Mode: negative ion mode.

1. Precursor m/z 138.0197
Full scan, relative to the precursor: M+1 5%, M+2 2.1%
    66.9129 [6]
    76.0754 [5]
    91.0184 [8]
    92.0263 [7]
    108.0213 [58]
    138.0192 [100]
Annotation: C6H4NO3-; most likely C6H5NO3 as [M-H]-. No structure assigned. RT 455 s. Collision energy 35.

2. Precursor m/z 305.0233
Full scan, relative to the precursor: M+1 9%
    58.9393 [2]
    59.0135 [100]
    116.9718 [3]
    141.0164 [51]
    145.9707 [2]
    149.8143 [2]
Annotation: Likely salt cluster ion: C8H12O8Na3-. This scan alone may not settle the call. (p = 0.95). RT 455 s. Collision energy 35.

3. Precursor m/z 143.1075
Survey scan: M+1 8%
    59.0135 [100] "C2H3O2- (C6H12 lost)"
    60.9926 [3]
    61.0178 [12]
    99.0060 [8]
    143.1072 [11] "C8H15O2- precursor"
Annotation: C8H15O2-; most likely C8H16O2 as [M-H]-. No structure assigned. This scan alone may not settle the call. (p = 0.73). RT 455 s. Collision energy 35.
Ranked candidates for C8H16O2 [M-H]-: octanoate, CCCCCCCC(=O)O: 0.27; Hexyl acetate, CCCCCCOC(C)=O: 0.03; none of these: 0.70

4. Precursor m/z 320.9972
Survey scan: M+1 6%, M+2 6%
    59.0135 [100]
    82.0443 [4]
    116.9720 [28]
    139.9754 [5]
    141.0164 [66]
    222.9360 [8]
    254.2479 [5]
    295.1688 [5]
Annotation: Likely salt cluster ion: C8H12O8Na2K-. (p = 0.97). RT 456 s. Collision energy 35.

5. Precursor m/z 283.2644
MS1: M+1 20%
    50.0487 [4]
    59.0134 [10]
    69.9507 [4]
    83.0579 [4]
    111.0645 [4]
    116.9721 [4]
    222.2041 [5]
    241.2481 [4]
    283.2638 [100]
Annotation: The ion is C18H35O2-. RT 456 s. Collision energy 35.

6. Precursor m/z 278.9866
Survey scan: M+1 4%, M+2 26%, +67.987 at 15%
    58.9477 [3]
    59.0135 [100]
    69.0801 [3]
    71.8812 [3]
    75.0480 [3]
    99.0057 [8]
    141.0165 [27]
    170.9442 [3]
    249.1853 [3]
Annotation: Likely salt cluster ion: C4H10O9PNa2-. (p = 0.97). RT 456 s. Collision energy 35.

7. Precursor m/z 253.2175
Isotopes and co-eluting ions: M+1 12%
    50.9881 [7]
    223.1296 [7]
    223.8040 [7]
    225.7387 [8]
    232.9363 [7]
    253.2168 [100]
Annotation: Tentative composition C16H29O2-. This scan alone may not settle the call. RT 456 s. Collision energy 35.

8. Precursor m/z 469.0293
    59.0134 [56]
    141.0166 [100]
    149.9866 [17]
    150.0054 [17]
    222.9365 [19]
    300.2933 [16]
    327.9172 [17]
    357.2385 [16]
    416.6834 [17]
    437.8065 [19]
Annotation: Likely salt cluster ion: C12H18O12Na5-. This scan alone may not settle the call. (p = 0.90). RT 457 s. Collision energy 35.

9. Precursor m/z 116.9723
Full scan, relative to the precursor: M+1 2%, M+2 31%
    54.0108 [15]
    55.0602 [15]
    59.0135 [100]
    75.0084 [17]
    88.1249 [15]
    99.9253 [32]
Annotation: Formula: undetermined. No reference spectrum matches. RT 457 s. Collision energy 35.

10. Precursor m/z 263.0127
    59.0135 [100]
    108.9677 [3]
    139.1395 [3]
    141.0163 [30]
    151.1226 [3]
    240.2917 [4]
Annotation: Likely salt cluster ion: C6H10O7Na3-. This scan alone may not settle the call. (p = 0.95) The spectrum may be mixed. RT 457 s. Collision energy 35.

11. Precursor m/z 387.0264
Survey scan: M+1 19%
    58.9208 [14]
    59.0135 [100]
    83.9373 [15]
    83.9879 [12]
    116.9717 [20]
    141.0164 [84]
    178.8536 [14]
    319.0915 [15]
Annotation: Likely salt cluster ion: C10H15O10Na4-. (p = 0.85). RT 458 s. Collision energy 35.

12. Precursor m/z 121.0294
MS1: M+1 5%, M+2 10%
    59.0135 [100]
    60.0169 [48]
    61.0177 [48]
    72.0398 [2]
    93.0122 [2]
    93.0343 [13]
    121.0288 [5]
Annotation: C7H5O2-; most likely C7H6O2 as [M-H]-. No structure assigned. RT 458 s. Collision energy 35.

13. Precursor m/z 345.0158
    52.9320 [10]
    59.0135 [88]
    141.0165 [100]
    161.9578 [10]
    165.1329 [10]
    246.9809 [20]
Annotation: Likely salt cluster ion: C8H13O9Na4-. (p = 0.91) The spectrum may be mixed. RT 458 s. Collision energy 35.

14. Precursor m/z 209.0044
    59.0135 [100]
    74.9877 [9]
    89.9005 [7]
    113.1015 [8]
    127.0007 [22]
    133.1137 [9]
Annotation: Likely salt cluster ion: C5H7O6Na2-. (p = 0.97). RT 458 s. Collision energy 35.

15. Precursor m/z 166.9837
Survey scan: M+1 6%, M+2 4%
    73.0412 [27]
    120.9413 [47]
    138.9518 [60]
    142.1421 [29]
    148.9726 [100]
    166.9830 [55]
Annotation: Reads as inorganic or metal-containing ion. (p = 0.65). RT 458 s. Collision energy 35.

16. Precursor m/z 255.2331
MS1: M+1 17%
    59.0135 [78] "C2H3O2-"
    69.0560 [2]
    107.1261 [3]
    116.9719 [5]
    119.8404 [2]
    156.9901 [4]
    189.0637 [2]
    255.2326 [100] "C16H31O2- precursor"
Annotation: C16H31O2-; most likely C16H32O2 as [M-H]-. No structure assigned. This scan alone may not settle the call. (p = 0.79). RT 459 s. Collision energy 35.
Ranked candidates for C16H32O2 [M-H]-: Tetradecyl acetate, CCCCCCCCCCCCCCOC(C)=O: 0.09; tetradecan-2-yl acetate, CCCCCCCCCCCCC(C)OC(C)=O: 0.03; none of these: 0.88

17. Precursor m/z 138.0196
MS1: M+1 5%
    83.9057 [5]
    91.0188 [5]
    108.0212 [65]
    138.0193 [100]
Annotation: C6H4NO3-; most likely C6H5NO3 as [M-H]-. No structure assigned. RT 459 s. Collision energy 35.

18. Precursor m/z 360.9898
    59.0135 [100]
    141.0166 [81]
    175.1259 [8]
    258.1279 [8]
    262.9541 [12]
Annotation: Likely salt cluster ion: C6H13O11PNa3-. (p = 0.93) The spectrum may be mixed. RT 459 s. Collision energy 35.

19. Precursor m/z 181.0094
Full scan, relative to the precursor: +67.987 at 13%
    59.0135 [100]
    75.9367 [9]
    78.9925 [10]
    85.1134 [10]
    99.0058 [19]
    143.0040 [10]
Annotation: Likely salt cluster ion: C4H7O5Na2-. This scan alone may not settle the call. (p = 0.95). RT 459 s. Collision energy 35.

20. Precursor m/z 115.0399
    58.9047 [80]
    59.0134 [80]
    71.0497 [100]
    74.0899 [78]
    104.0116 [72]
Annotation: The ion is C5H7O3-. This scan alone may not settle the call. Much of the strong signal is not assigned to this ion. The spectrum may be mixed. RT 460 s. Collision energy 35.

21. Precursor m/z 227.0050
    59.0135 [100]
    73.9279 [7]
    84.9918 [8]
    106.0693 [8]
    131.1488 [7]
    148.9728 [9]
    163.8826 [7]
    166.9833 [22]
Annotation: Ranked ion formulas (unconfirmed): C6H11O5S2- 0.23. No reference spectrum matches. The spectrum may be mixed. RT 460 s. Collision energy 35.

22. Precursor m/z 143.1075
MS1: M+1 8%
    59.0135 [100] "C2H3O2- (C6H12 lost)"
    60.9926 [2]
    61.0177 [9]
    80.9164 [2]
    99.0059 [5]
    143.1072 [16] "C8H15O2- precursor"
Annotation: C8H15O2-; most likely C8H16O2 as [M-H]-. No structure assigned. This scan alone may not settle the call. (p = 0.74). RT 461 s. Collision energy 35.
Ranked candidates for C8H16O2 [M-H]-: octanoate, CCCCCCCC(=O)O: 0.27; Hexyl acetate, CCCCCCOC(C)=O: 0.03; none of these: 0.70

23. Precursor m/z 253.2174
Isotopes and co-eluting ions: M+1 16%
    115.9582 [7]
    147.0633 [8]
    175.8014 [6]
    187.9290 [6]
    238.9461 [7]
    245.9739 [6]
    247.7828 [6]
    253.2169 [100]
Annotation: Tentative composition C16H29O2-. RT 461 s. Collision energy 35.

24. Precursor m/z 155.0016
    59.0135 [100] "C2H3O2- (CH4O3S lost)"
Annotation: Tentative composition C3H7O5S-. This spectrum alone may not be enough to confirm it. (p = 0.78). RT 461 s. Collision energy 35.
Ranked candidates for C3H8O5S [M-H]-: LLQ, O=S(=O)(O)CC(O)CO: 0.45; 2,2-dihydroxypropane-1-sulfonic acid, CC(O)(O)CS(=O)(=O)O: 0.03; none of these: 0.52

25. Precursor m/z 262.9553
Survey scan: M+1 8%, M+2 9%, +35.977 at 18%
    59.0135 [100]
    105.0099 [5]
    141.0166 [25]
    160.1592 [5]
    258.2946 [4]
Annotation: Likely salt cluster ion: C4H6O8ClNa2-. This scan alone may not settle the call. (p = 0.95). RT 462 s. Collision energy 35.

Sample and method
Sample origin: Vibrio cholerae
Mass spectrometer: Thermo Fusion Orbitrap
Strain: N16961 background
Method: hilic neg
Material: bacterial cells
Project: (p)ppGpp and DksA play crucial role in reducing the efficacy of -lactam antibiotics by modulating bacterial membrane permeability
